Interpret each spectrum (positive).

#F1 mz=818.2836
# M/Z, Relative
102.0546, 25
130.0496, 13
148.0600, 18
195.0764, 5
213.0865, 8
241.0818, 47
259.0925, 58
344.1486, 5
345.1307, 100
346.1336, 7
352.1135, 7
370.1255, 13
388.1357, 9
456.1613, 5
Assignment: Low-mass fragments fit 130.0496 C5H8NO3+, 102.0546 C4H8NO2+. Formula: undetermined. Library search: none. tR 2.4 min.

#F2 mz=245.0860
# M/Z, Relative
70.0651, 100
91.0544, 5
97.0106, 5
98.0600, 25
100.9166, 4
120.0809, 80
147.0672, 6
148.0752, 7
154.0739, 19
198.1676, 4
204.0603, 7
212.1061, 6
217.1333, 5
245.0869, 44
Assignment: Formula candidates: C12H13N4S+ 0.69. Top candidate: [M+H]+ of C12H12N4S. Under C12H13N4S+: fragments: 147.0672 C7H7N4+, 120.0809 C8H10N+, 97.0106 C5H5S+, 91.0544 C7H7+, 70.0651 C4H8N+. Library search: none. tR 2.7 min.

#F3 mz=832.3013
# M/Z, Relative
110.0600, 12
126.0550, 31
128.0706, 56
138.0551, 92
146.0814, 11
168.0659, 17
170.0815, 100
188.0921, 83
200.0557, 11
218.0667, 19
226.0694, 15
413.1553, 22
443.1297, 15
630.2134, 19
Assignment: Low-mass fragments fit 170.0815 C8H12NO3+, 168.0659 C8H10NO3+, 146.0814 C6H12NO3+, 138.0551 C7H8NO2+, 128.0706 C6H10NO2+, 126.0550 C6H8NO2+, 110.0600 C6H8NO+. Formula: undetermined. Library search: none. tR 2.2 min.

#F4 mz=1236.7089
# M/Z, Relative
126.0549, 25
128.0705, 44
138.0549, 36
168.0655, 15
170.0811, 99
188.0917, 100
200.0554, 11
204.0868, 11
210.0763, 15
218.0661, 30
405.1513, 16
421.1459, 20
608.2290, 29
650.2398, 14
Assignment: Low-mass fragments fit 170.0811 C8H12NO3+, 168.0655 C8H10NO3+, 138.0549 C7H8NO2+, 128.0705 C6H10NO2+, 126.0549 C6H8NO2+. Formula: undetermined. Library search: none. tR 2.2 min.

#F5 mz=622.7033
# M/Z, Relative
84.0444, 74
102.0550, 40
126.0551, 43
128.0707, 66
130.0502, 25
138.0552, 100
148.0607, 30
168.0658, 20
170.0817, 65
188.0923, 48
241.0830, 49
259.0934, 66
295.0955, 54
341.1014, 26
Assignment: Low-mass fragments fit 170.0817 C8H12NO3+, 168.0658 C8H10NO3+, 138.0552 C7H8NO2+, 130.0502 C5H8NO3+, 128.0707 C6H10NO2+, 126.0551 C6H8NO2+, 102.0550 C4H8NO2+, 84.0444 C4H6NO+. Formula: undetermined. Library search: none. tR 2.4 min.

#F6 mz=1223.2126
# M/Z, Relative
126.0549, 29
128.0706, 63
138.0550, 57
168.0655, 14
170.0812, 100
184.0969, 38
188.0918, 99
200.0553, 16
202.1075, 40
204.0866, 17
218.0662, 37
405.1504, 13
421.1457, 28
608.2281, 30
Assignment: Low-mass fragments fit 170.0812 C8H12NO3+, 168.0655 C8H10NO3+, 138.0550 C7H8NO2+, 128.0706 C6H10NO2+, 126.0549 C6H8NO2+. Formula: undetermined. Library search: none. tR 2.3 min.

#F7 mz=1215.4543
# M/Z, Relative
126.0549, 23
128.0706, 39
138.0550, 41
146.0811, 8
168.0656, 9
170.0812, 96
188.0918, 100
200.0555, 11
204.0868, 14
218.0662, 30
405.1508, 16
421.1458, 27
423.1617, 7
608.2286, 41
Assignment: Low-mass fragments fit 170.0812 C8H12NO3+, 168.0656 C8H10NO3+, 146.0811 C6H12NO3+, 138.0550 C7H8NO2+, 128.0706 C6H10NO2+, 126.0549 C6H8NO2+. Formula: undetermined. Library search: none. tR 2.0 min.

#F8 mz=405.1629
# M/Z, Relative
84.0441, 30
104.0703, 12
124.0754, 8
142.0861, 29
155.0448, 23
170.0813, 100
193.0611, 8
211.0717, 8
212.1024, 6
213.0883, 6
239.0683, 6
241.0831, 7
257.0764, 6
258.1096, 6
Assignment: Low-mass fragments fit 170.0813 C8H12NO3+, 155.0448 C6H7N2O3+, 142.0861 C7H12NO2+, 124.0754 C7H10NO+, 104.0703 C4H10NO2+, 84.0441 C4H6NO+. Formula candidates: C15H25N4O9+ 0.24. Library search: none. tR 2.0 min.

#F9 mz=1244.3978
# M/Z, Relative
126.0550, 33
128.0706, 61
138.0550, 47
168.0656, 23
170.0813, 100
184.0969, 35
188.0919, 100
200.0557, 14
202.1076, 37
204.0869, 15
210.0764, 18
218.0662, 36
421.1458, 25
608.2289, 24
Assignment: Low-mass fragments fit 170.0813 C8H12NO3+, 168.0656 C8H10NO3+, 138.0550 C7H8NO2+, 128.0706 C6H10NO2+, 126.0550 C6H8NO2+. Formula: undetermined. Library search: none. tR 2.4 min.

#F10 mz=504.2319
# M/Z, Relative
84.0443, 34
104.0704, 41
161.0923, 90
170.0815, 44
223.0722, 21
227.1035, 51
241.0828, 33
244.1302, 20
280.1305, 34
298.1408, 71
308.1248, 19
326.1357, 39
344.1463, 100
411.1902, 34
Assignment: Low-mass fragments fit 170.0815 C8H12NO3+, 161.0923 C6H13N2O3+, 104.0704 C4H10NO2+, 84.0443 C4H6NO+. Formula: undetermined. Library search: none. tR 2.0 min.

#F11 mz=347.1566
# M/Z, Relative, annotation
70.0650, 4, C4H8N+
84.0443, 23, C4H6NO+
98.0600, 17, C5H8NO+
124.0758, 7, C7H10NO+
142.0500, 14, C6H8NO3+
144.0657, 100, C6H10NO3+
183.1134, 3, 
187.0717, 5, C7H11N2O4+
227.1035, 23, 
255.0981, 8, C11H15N2O5+ (C2H8N2O2 lost)
Assignment: Ion C13H23N4O7+, likely [M+H]+ of C13H22N4O7; structure open. tR 2.1 min.

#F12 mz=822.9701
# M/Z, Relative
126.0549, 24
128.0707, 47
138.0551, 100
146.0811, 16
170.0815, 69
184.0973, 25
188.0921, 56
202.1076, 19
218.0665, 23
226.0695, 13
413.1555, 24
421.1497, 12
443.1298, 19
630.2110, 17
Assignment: Low-mass fragments fit 170.0815 C8H12NO3+, 146.0811 C6H12NO3+, 138.0551 C7H8NO2+, 128.0707 C6H10NO2+, 126.0549 C6H8NO2+. Formula: undetermined. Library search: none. tR 2.2 min.

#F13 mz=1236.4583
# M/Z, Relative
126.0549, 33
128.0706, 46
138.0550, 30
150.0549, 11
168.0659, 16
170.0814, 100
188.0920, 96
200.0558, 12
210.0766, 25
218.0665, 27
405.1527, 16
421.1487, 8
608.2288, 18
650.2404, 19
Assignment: Low-mass fragments fit 170.0814 C8H12NO3+, 168.0659 C8H10NO3+, 138.0550 C7H8NO2+, 128.0706 C6H10NO2+, 126.0549 C6H8NO2+. Formula: undetermined. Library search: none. tR 2.5 min.

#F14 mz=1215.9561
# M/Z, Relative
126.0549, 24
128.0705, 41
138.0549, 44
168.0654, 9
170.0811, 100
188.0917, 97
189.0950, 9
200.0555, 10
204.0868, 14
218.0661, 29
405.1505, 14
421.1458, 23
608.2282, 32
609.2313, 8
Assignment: Low-mass fragments fit 170.0811 C8H12NO3+, 168.0654 C8H10NO3+, 138.0549 C7H8NO2+, 128.0705 C6H10NO2+, 126.0549 C6H8NO2+. Formula: undetermined. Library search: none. tR 2.0 min.

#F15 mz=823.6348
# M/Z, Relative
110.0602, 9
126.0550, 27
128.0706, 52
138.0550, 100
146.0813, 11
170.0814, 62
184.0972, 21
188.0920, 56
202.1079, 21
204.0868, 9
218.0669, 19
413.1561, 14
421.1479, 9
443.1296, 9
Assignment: Low-mass fragments fit 170.0814 C8H12NO3+, 146.0813 C6H12NO3+, 138.0550 C7H8NO2+, 128.0706 C6H10NO2+, 126.0550 C6H8NO2+, 110.0602 C6H8NO+. Formula: undetermined. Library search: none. tR 2.3 min.

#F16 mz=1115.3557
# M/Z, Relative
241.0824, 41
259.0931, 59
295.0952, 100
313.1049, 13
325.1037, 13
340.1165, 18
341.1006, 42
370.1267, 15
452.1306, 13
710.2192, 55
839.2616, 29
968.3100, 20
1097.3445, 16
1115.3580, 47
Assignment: Losses from the precursor: H2O to 1097.3445. Formula: undetermined. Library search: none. tR 2.4 min.

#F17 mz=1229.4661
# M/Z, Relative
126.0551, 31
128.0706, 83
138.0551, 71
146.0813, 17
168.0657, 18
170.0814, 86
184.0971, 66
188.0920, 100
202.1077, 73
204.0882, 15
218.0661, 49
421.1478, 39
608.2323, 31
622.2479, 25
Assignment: Low-mass fragments fit 170.0814 C8H12NO3+, 168.0657 C8H10NO3+, 146.0813 C6H12NO3+, 138.0551 C7H8NO2+, 128.0706 C6H10NO2+, 126.0551 C6H8NO2+. Formula: undetermined. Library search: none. tR 2.4 min.

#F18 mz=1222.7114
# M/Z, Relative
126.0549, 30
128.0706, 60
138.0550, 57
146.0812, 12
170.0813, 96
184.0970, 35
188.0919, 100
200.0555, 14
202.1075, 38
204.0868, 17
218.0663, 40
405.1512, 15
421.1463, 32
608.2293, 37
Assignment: Low-mass fragments fit 170.0813 C8H12NO3+, 146.0812 C6H12NO3+, 138.0550 C7H8NO2+, 128.0706 C6H10NO2+, 126.0549 C6H8NO2+. Formula: undetermined. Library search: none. tR 2.3 min.

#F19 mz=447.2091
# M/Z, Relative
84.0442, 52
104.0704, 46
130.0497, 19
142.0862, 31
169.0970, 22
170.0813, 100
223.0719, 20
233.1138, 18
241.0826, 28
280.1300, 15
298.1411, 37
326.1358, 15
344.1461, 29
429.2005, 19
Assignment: Low-mass fragments fit 170.0813 C8H12NO3+, 169.0970 C8H13N2O2+, 142.0862 C7H12NO2+, 130.0497 C5H8NO3+, 104.0704 C4H10NO2+, 84.0442 C4H6NO+. Formula candidates: C18H31N4O9+ 0.33. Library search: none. tR 2.3 min.

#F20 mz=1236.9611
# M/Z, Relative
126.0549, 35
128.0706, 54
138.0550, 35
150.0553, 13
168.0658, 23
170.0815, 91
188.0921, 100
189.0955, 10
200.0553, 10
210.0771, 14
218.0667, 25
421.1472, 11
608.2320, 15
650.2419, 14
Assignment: Low-mass fragments fit 170.0815 C8H12NO3+, 168.0658 C8H10NO3+, 138.0550 C7H8NO2+, 128.0706 C6H10NO2+, 126.0549 C6H8NO2+. Formula: undetermined. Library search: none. tR 2.5 min.

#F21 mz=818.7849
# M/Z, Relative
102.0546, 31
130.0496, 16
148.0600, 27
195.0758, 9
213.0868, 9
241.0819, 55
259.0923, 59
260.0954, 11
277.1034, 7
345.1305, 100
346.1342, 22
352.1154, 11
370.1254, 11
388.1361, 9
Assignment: Low-mass fragments fit 130.0496 C5H8NO3+, 102.0546 C4H8NO2+. Formula: undetermined. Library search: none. tR 2.4 min.

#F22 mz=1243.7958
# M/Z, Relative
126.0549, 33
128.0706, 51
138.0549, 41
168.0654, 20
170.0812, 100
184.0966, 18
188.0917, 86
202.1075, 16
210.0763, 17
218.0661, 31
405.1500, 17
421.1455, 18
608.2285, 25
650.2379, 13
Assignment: Low-mass fragments fit 170.0812 C8H12NO3+, 168.0654 C8H10NO3+, 138.0549 C7H8NO2+, 128.0706 C6H10NO2+, 126.0549 C6H8NO2+. Formula: undetermined. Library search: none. tR 2.5 min.

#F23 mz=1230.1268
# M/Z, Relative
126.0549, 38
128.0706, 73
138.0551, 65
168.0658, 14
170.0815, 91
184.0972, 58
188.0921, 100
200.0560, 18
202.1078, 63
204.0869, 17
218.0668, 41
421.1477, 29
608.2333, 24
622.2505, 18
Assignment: Low-mass fragments fit 170.0815 C8H12NO3+, 168.0658 C8H10NO3+, 138.0551 C7H8NO2+, 128.0706 C6H10NO2+, 126.0549 C6H8NO2+. Formula: undetermined. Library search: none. tR 2.4 min.

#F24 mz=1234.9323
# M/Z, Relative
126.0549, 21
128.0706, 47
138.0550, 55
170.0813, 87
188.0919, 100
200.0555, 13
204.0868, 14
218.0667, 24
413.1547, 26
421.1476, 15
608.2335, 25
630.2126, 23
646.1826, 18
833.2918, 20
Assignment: Low-mass fragments fit 170.0813 C8H12NO3+, 138.0550 C7H8NO2+, 128.0706 C6H10NO2+, 126.0549 C6H8NO2+. Formula: undetermined. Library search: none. tR 2.0 min.

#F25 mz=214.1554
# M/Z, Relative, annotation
55.0540, 4, C4H7+
55.9342, 5, 
72.0807, 9, C4H10N+
72.9368, 5, 
80.0492, 8, C5H6N+
84.0809, 6, C5H10N+
90.9476, 7, 
98.0602, 8, C5H8NO+
100.0756, 100, C5H10NO+
108.0444, 23, C6H6NO+
127.0866, 17, C6H11N2O+ (C4H9NO lost)
136.0395, 12, 
155.1180, 58, C8H15N2O+ (C2H5NO lost)
214.1564, 6, C10H20N3O2+ (precursor)
Assignment: Ion C10H20N3O2+, likely [M+H]+ of C10H19N3O2; structure open. tR 3.0 min.

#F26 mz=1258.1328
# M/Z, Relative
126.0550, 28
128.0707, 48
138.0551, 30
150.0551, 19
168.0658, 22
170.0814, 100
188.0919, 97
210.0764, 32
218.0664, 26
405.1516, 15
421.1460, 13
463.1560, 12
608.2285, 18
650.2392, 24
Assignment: Low-mass fragments fit 170.0814 C8H12NO3+, 168.0658 C8H10NO3+, 138.0551 C7H8NO2+, 128.0707 C6H10NO2+, 126.0550 C6H8NO2+. Formula: undetermined. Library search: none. tR 2.7 min.

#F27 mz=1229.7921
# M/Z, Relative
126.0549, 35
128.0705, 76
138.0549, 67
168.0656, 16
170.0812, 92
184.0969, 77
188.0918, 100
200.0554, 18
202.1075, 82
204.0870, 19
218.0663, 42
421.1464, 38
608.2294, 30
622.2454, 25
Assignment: Low-mass fragments fit 170.0812 C8H12NO3+, 168.0656 C8H10NO3+, 138.0549 C7H8NO2+, 128.0705 C6H10NO2+, 126.0549 C6H8NO2+. Formula: undetermined. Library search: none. tR 2.5 min.

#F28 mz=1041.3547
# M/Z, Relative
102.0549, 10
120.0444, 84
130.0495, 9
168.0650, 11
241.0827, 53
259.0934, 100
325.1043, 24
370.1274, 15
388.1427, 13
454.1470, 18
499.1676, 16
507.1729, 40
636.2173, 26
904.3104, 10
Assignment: Low-mass fragments fit 130.0495 C5H8NO3+, 102.0549 C4H8NO2+. Formula: undetermined. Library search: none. tR 2.1 min.

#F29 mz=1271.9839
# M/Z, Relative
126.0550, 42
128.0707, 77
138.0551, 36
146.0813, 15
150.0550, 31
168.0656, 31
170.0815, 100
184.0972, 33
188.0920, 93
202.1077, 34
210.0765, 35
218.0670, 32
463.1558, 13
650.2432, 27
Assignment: Low-mass fragments fit 170.0815 C8H12NO3+, 168.0656 C8H10NO3+, 146.0813 C6H12NO3+, 138.0551 C7H8NO2+, 128.0707 C6H10NO2+, 126.0550 C6H8NO2+. Formula: undetermined. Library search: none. tR 3.0 min.

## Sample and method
Organism: Escherichia coli
Acquired on: Orbitrap ID-X
Sample: method: Orbitrap ID-X LC-MS/MS; medium: M20; extract: methanol pellet extraction
Study: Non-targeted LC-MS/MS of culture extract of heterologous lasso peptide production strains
